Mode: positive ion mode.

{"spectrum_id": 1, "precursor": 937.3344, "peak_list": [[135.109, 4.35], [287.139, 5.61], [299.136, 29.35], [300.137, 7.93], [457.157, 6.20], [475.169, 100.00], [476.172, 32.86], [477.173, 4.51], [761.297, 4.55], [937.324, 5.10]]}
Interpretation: Tentatively Bilirubin diglucuronide, C=CC1=C(C)C(=Cc2[nH]c(Cc3[nH]c(C=C4NC(=O)C(C)=C4C=C)c(C)c3CCC(=O)OC3OC(C(=O)O)C(O)C(O)C3O)c(CCC(=O)OC3OC(C(=O)O)C(O)C(O)C3O)c2C)NC1=O or a related isomer (C45H52N4O18, [M+H]+). Class: Tetrapyrroles and derivatives. tR 5.0 min.
Candidates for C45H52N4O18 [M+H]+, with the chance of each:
  0.30 Bilirubin diglucuronide, C=CC1=C(C)C(=Cc2[nH]c(Cc3[nH]c(C=C4NC(=O)C(C)=C4C=C)c(C)c3CCC(=O)OC3OC(C(=O)O)C(O)C(O)C3O)c(CCC(=O)OC3OC(C(=O)O)C(O)C(O)C3O)c2C)NC1=O
  0.04 C=CC1=C(C)C(OC(=O)C2OC(O)C(O)C(O)C2O)=NC1=Cc1[nH]c(Cc2[nH]c(C=C3N=C(OC(=O)C4OC(O)C(O)C(O)C4O)C(C=C)=C3C)c(C)c2CCC(=O)O)c(CCC(=O)O)c1C
  0.66 not listed
Fragment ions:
  937.324: precursor
  287.139: C16H19N2O3+

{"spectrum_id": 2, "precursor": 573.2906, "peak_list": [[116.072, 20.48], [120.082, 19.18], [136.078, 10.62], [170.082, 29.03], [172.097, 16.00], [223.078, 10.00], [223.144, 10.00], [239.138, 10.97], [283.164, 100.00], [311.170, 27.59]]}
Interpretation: Best ion formula, uncertain: C29H41N4O8+. tR 5.1 min.
Fragment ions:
  283.164: C14H23N2O4+
  239.138: C12H19N2O3+
  223.144: C12H19N2O2+
  172.097: C8H14NO3+
  170.082: C8H12NO3+

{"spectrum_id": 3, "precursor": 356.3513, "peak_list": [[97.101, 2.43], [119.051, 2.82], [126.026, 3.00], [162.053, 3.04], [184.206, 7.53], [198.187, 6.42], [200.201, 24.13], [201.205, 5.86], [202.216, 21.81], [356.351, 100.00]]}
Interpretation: The ion is C22H46NO2+. This scan alone may not settle the call. tR 5.0 min.
Fragment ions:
  356.351: precursor
  202.216: C12H28NO+ loss of C10H18O
  200.201: C12H26NO+ loss of C10H20O
  184.206: C12H26N+ loss of C10H20O2
  97.101: C7H13+

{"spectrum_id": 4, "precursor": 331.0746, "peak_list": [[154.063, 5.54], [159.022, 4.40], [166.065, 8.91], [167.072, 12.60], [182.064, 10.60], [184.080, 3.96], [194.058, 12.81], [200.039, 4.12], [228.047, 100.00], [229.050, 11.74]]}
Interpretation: Best ion formula, uncertain: C16H15N2O4S+. tR 4.9 min.
Fragment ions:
  228.047: C13H10NOS+ loss of C3H5NO3
  166.065: C12H8N+ loss of C4H7NO4S
  159.022: C5H7N2O2S+ loss of C11H8O2

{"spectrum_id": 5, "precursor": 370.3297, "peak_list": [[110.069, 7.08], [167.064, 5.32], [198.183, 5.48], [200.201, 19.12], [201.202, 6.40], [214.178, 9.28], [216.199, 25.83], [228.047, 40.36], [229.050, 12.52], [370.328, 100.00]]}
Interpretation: Not annotated. tR 5.0 min.

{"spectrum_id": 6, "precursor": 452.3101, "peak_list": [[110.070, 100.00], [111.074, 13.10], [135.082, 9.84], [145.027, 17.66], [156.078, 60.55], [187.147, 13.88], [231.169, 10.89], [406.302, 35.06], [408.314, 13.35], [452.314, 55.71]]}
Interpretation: Best ion formula, uncertain: C24H42N3O5+. tR 4.9 min.
Candidates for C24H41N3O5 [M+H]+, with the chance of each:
  0.13 O=C(O)CCCCCCCCCCCCCCCCC(=O)NC(Cc1cnc[nH]1)C(=O)O (in silico)
  0.87 not listed
Fragment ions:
  452.314: precursor
  231.169: C11H23N2O3+
  187.147: C14H19+
  145.027: C9H5O2+
  110.070: C5H8N3+

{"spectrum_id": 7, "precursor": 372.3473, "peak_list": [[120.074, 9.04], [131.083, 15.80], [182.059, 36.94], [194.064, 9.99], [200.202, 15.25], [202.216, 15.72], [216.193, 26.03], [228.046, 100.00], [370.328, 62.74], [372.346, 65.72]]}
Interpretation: Best ion formula, uncertain: C22H46NO3+. This scan alone may not settle the call. Some main peaks are unassigned, so the spectrum may be mixed. tR 5.0 min.

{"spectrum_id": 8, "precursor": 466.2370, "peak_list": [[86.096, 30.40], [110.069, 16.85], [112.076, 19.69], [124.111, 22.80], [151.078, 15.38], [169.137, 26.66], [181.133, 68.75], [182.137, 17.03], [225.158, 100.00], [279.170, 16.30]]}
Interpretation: Best ion formula, uncertain: C23H36N3O5S+. This scan alone may not settle the call. tR 4.8 min.

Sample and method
Source: Mus musculus
Instrument: maXis
Run details: health: healthy; material: colon; extract: methanol-water (7:3); background: antibiotic treated (ampicillin, vancomycin, neomycin, metronidazole); method: C18 reverse phase, ESI positive, maXis Impact HD; treatment: gavage of Glycocholic acid
Study: Antibiotic Mice All Tissue
Accession: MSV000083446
